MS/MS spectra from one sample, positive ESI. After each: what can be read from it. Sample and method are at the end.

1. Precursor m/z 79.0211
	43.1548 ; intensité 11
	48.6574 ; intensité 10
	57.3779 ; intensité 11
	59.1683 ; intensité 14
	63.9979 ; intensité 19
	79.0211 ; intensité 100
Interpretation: The ion is C2H7OS+. This scan alone may not settle the call. The spectrum may be mixed. Eluted at 502 s. CE 50.

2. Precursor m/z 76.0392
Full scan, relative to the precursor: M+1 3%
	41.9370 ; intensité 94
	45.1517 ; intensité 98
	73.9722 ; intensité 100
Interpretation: Best ion formula, uncertain: C2H6NO2+. This scan alone may not settle the call. Much of the strong signal is not assigned to this ion. Eluted at 502 s. CE 50.

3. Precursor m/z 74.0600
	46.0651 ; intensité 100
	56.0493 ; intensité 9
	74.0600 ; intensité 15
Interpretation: Tentatively Dimethylformamide, CN(C)C=O (C3H7NO, [M+H]+). Estimated probability 0.53. The spectrum may be mixed. Eluted at 503 s. CE 50.
Assigned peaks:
74.0600: C3H8NO+ (precursor)
56.0493: C3H6N+
46.0651: C2H8N+
Candidates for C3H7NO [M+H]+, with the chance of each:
53% Dimethylformamide, CN(C)C=O
13% N-Methylacetamide, CNC(C)=O
4% Aminoacetone, CC(=O)CN
3% Propanamide, CCC(N)=O
27% something else

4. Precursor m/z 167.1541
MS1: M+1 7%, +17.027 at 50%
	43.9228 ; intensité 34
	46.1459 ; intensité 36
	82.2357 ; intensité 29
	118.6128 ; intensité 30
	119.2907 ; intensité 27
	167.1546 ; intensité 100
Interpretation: Best ion formula, uncertain: C10H19N2+. This ion alone may not settle the call. Much of the strong signal is not assigned to this ion. Eluted at 503 s. CE 50.

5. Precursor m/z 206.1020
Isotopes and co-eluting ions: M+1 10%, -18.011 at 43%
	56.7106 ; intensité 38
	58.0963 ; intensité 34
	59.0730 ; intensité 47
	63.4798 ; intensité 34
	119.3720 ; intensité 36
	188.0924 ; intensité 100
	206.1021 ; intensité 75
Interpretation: Best ion formula, uncertain: C8H16NO5+. This scan alone may not settle the call. Estimated probability 0.71. Eluted at 503 s. CE 50.
Assigned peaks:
206.1021: C8H16NO5+ (precursor)
188.0924: C8H14NO4+
Candidates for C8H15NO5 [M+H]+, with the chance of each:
24% uniflorine A, OC1CN2CC(O)C(O)C2C(O)C1O
3% OC1CN2CC(O)C(O)C(O)C2CO1
73% something else

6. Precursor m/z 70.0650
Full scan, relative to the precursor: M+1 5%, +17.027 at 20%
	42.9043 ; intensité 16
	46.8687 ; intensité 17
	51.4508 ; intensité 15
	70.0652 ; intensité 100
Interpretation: The ion is C4H8N+. May be an in-source fragment. Eluted at 503 s. CE 50.

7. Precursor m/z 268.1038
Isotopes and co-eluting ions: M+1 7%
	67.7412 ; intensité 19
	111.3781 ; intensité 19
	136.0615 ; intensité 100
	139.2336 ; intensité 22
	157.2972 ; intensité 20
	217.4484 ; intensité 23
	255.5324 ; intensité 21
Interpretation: The ion is C10H14N5O4+. This scan alone may not settle the call. Much of the strong signal is not assigned to this ion. Eluted at 503 s. CE 50.

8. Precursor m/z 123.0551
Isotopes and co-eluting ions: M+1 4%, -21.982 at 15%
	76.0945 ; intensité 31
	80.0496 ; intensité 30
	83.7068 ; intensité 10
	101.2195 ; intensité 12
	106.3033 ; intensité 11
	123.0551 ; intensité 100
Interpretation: The ion is C6H7N2O+. This scan alone may not settle the call. Eluted at 504 s. CE 50.

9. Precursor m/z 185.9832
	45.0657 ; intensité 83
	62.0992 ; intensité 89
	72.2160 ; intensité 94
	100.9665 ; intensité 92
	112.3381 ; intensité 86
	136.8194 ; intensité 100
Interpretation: Reads as inorganic or metal-containing ion. This scan alone may not settle the call. Estimated probability 0.78. Eluted at 504 s. CE 50.

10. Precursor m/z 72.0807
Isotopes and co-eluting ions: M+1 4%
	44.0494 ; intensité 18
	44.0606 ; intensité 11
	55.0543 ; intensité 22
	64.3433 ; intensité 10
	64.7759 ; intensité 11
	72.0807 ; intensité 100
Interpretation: C4H10N+; most likely C4H9N as [M+H]+. No structure assigned. Estimated probability 0.83. Eluted at 505 s. CE 50.
Assigned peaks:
72.0807: C4H10N+ (precursor)
55.0543: C4H7+
44.0494: C2H6N+
Candidates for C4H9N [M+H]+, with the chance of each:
18% Pyrrolidine, C1CCNC1
82% something else

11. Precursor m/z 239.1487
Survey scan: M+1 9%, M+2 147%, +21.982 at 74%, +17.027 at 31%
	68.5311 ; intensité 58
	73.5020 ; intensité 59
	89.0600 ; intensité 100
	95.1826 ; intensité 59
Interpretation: The ion is C10H23O6+. This scan alone may not settle the call. Much of the strong signal is not assigned to this ion. Eluted at 505 s. CE 50.

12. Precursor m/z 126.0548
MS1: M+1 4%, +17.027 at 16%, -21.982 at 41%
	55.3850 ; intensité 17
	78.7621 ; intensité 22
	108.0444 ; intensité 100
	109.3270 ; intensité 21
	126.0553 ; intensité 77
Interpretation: C6H8NO2+; most likely C6H7NO2 as [M+H]+. No structure assigned. This scan alone may not settle the call. Estimated probability 0.71. Eluted at 505 s. CE 50.
Assigned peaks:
126.0553: C6H8NO2+ (precursor)
108.0444: C6H6NO+

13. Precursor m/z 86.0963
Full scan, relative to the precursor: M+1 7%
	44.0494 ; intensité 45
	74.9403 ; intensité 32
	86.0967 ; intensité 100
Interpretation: C5H12N+; most likely C5H11N as [M+H]+. No structure assigned. This scan alone may not settle the call. Estimated probability 0.82. Eluted at 505 s. CE 50.
Assigned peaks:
86.0967: C5H12N+ (precursor)
44.0494: C2H6N+
Candidates, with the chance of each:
28% Piperidine, C1CCNCC1 as [M+H]+
5% 4-aminopentan-2-ol, CC(N)CC(C)O as [M+H-H2O]+
3% 3-methylbutan-1-imine, CC(C)CC=N as [M+H]+
64% something else

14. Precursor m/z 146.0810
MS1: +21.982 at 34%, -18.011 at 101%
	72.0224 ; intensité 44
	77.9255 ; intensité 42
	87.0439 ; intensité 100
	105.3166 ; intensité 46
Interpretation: The ion is C6H12NO3+. Much of the strong signal is not assigned to this ion. Eluted at 505 s. CE 50.

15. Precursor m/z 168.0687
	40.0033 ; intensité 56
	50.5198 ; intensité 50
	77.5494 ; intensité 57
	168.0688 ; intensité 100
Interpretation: Best ion formula, uncertain: C5H14NO3S+. This scan alone may not settle the call. Much of the strong signal is not assigned to this ion. The spectrum may be mixed. Eluted at 505 s. CE 50.

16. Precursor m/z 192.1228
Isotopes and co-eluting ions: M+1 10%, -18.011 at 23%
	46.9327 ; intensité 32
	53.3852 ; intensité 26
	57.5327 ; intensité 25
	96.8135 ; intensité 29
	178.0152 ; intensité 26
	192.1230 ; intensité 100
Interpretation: The ion is C8H18NO4+. This scan alone may not settle the call. Much of the strong signal is not assigned to this ion. Eluted at 506 s. CE 50.

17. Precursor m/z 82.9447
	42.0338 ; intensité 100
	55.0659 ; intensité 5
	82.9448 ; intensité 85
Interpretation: Best ion formula, uncertain: CHCl2+. May be an in-source fragment. Eluted at 506 s. CE 50.

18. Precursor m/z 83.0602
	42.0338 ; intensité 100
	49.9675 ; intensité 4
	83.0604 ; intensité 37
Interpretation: The ion is C4H7N2+. This scan alone may not settle the call. Estimated probability 0.97. The spectrum may be mixed. Eluted at 507 s. CE 50.
Assigned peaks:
83.0604: C4H7N2+ (precursor)
42.0338: C2H4N+

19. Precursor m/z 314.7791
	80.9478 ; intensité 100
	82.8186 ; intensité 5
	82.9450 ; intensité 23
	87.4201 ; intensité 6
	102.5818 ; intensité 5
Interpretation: Reads as inorganic or metal-containing ion. Estimated probability 0.80. Eluted at 507 s. CE 50.

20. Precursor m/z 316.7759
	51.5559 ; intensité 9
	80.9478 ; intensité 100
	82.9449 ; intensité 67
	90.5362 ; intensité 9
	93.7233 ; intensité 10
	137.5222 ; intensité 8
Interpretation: Reads as inorganic or metal-containing ion. Estimated probability 0.80. Eluted at 507 s. CE 50.

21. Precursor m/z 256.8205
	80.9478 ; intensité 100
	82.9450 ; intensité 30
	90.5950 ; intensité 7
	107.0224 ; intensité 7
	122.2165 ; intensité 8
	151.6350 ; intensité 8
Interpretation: Reads as inorganic or metal-containing ion. This scan alone may not settle the call. Estimated probability 0.78. Eluted at 507 s. CE 50.

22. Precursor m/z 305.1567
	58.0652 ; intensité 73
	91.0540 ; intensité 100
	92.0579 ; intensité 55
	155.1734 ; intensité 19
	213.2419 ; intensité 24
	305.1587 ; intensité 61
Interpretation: Small ions: 91.0540 C7H7+, 58.0652 C3H8N+. Possible markers: 91.0540 (benzyl or tropylium). No confident formula. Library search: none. The spectrum may be mixed. Eluted at 507 s. CE 50.

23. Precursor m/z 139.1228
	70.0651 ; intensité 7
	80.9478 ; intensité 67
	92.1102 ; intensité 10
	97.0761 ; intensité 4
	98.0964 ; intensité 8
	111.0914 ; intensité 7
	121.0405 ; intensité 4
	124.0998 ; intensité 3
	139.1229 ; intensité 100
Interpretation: Best ion formula, uncertain: C8H15N2+. The spectrum may be mixed. Eluted at 507 s. CE 50.

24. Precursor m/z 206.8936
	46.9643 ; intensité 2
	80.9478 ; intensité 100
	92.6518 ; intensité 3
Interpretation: Likely salt cluster ion: CHO2Cl2Na4+. This scan alone may not settle the call. Estimated probability 0.95. Eluted at 507 s. CE 50.

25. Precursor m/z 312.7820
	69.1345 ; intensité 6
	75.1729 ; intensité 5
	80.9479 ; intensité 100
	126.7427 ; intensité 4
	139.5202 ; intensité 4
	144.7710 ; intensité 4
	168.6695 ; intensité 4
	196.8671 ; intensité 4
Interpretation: Reads as inorganic or metal-containing ion. This scan alone may not settle the call. Estimated probability 0.78. Eluted at 508 s. CE 50.

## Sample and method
Sample origin: Homo sapiens (uninfected)
Mass spectrometer: Thermo Orbitrap Exploris 240
Run details: material: red blood cells; time: 8 h; treatment: vehicle (DMSO); health: uninfected; chromatography: HILIC; Atlantis Premier BEH Z-HILIC (100 x 2.1mm, 1.7um)
Dataset: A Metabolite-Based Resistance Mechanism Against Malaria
